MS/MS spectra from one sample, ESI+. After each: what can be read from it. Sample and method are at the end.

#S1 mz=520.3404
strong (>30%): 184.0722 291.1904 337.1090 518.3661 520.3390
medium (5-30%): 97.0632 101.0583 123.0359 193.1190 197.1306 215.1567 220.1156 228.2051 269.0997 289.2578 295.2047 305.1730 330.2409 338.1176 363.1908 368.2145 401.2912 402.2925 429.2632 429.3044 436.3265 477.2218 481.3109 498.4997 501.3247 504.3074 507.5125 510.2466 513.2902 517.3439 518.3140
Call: Tentative composition C26H51NO7P+. RT = 335 s

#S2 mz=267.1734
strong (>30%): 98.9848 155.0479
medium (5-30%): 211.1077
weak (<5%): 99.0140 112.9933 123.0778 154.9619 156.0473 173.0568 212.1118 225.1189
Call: Ion C12H28O4P+, likely [M+H]+ of C12H27O4P; structure open. This scan alone may not settle the call. (p = 0.70). RT = 350 s.
Annotated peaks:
  98.9848 = H4O4P+
  155.0479 = C4H12O4P+
  211.1077 = C8H20O4P+
Possible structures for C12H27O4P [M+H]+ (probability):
  Tributyl phosphate, CCCCOP(=O)(OCCCC)OCCCC (40%)
  Triisobutyl phosphate, CC(C)COP(=O)(OCC(C)C)OCC(C)C (4%)
  something else (56%)

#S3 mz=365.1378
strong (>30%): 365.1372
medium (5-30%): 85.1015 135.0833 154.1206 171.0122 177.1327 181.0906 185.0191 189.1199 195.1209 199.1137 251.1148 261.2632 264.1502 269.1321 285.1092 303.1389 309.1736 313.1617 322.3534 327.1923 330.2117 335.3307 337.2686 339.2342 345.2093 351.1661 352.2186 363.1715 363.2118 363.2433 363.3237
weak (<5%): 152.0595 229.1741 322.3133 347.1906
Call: Tentative composition C20H22NaO5+. Another ion of the same compound would help confirm this. RT = 366 s

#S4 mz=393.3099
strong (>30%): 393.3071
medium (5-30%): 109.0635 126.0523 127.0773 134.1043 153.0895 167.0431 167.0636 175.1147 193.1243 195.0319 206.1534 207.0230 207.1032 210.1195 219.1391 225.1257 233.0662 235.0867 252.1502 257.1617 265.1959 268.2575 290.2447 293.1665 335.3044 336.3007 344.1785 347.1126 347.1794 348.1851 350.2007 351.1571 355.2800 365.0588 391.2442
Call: Tentative composition C21H42N2NaO3+. Another ion of the same compound would help confirm this. RT = 313 s

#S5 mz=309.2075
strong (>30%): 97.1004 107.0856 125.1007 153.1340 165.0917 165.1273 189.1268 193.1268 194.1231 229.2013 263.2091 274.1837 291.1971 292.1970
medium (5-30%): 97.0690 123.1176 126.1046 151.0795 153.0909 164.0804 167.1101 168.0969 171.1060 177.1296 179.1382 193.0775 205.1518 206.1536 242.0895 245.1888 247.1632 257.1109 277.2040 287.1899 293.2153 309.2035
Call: Tentative composition C18H29O4+. Much of the strong signal is not assigned to this ion. RT = 354 s

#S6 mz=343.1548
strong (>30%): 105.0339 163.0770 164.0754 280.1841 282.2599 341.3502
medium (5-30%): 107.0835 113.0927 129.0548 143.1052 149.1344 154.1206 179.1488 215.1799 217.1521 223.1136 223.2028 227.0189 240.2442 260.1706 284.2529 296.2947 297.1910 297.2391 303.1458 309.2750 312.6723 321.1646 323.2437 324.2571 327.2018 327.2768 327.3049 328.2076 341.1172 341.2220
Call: Tentative composition C20H23O5+. This scan alone may not settle the call. Much of the strong signal is not assigned to this ion. RT = 365 s

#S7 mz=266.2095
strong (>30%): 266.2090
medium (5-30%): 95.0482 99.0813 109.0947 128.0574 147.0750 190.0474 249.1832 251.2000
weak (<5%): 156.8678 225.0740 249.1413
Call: Tentative composition C14H29NNaO2+. Another ion of the same compound would help confirm this. RT = 323 s

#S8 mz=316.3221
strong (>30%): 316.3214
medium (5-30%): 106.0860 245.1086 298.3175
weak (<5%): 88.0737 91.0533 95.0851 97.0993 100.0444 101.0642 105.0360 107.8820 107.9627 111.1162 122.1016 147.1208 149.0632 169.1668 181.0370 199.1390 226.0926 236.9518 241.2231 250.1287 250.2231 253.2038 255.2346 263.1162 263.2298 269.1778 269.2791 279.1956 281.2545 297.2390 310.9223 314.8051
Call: Tentative composition C19H42NO2+. This scan alone may not settle the call. RT = 328 s

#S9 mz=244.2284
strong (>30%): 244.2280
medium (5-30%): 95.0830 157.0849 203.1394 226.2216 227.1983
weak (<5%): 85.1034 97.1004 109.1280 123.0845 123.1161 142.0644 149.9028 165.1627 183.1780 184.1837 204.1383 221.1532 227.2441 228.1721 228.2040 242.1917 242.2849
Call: Tentative composition C14H30NO2+. RT = 321 s

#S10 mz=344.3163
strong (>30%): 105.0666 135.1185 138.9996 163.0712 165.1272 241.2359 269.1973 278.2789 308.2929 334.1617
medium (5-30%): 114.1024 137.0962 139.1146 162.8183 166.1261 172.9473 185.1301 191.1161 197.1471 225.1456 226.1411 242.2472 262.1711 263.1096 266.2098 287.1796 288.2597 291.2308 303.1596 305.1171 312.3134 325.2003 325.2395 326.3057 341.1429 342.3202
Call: Tentative composition C20H42NO3+. Much of the strong signal is not assigned to this ion. RT = 323 s

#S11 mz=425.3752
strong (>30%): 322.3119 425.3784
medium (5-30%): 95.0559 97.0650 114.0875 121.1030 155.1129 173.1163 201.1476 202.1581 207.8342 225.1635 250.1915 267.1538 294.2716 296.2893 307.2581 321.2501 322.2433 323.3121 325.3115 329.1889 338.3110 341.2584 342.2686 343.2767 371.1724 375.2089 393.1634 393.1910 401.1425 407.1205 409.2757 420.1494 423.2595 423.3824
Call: Tentatively CCCCCCCCC=CCCCCCCCC(=O)NCCC[N+](C)(C)CC(=O)[O-] or a related isomer (C25H48N2O3, [M+H]+). This scan alone may not settle the call. (p = 0.55). RT = 360 s.
Annotated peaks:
  97.0650 = C6H9O+
  173.1163 = C9H17O3+
  201.1476 = C11H21O3+
  202.1581 = C14H20N+
  225.1635 = C17H21+
  322.3119 = C21H40NO+
  325.3115 = C21H41O2+
Possible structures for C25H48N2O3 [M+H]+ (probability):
  CCCCCCCCC=CCCCCCCCC(=O)NCCC[N+](C)(C)CC(=O)[O-] (55%)
  something else (45%)

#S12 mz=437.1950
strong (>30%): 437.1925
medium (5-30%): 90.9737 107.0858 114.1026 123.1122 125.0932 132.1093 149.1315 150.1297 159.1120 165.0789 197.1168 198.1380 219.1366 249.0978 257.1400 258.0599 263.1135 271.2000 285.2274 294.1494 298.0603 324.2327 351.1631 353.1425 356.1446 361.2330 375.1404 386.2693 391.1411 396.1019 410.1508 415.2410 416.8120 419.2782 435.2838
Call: Tentative composition C24H30NaO6+. Another ion of the same compound would help confirm this. RT = 316 s

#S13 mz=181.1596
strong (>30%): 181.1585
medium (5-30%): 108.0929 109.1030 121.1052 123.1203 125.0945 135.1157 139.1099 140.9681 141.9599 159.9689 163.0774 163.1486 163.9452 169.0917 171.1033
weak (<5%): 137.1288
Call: Tentative composition C12H21O+. RT = 322 s

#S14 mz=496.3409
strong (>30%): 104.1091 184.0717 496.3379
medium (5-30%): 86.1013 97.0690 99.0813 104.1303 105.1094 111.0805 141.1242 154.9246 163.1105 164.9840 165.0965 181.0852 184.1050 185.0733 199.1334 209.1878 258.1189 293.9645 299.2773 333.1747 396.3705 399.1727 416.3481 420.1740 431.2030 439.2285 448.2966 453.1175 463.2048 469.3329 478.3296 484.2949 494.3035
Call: Tentative composition C24H51NO7P+. RT = 353 s

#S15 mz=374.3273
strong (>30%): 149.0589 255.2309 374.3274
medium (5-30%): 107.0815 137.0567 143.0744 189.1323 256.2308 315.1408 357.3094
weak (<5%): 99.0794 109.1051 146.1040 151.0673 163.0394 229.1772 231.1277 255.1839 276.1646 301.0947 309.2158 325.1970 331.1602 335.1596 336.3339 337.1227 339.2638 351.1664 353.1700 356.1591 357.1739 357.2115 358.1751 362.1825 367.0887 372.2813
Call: Tentatively bis(2-hydroxyethyl)-methyl-(2-tetradecanoyloxyethyl)azanium, CCCCCCCCCCCCCC(=O)OCC[N+](C)(CCO)CCO or a related isomer (C21H44NO4, [M]+). This scan alone may not settle the call. (p = 0.56). RT = 332 s.
Annotated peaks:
  99.0794 = C6H11O+
  255.2309 = C16H31O2+
  374.3274 = precursor
Possible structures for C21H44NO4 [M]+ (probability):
  bis(2-hydroxyethyl)-methyl-(2-tetradecanoyloxyethyl)azanium, CCCCCCCCCCCCCC(=O)OCC[N+](C)(CCO)CCO (56%)
  something else (44%)

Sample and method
Species: Homo sapiens
Mass spectrometer: maXis
Method: maXis Impact, ESI positive
Extract: ethanol-water (1:1)
Time: 4 months after first collection (Time2)
Material: phone surface swab
Data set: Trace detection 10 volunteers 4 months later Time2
